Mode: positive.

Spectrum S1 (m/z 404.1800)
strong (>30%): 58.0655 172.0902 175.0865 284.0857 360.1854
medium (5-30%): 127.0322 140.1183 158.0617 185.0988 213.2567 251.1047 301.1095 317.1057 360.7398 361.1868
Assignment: By mass alone: 140.1183 C7H14N3+, 58.0655 C3H8N+. Elutes at 24 s.

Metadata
Sample origin: Mus musculus
Mass spectrometer: Q Exactive
Study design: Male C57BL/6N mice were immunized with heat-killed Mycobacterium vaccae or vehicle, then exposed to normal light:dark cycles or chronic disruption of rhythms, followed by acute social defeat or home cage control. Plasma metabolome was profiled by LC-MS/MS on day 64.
Run details: treatment: heat-killed Mycobacterium vaccae immunization; setting: normal light:dark cycle; strain: C57BL/6N; material: blood plasma; latitude and longitude as deposited: 40.10 N, 107.25 W; social defeat: no (home cage control); method: C18 reverse phase, positive mode, Q Exactive; time: day 64
Project: ONR Primary - plasma
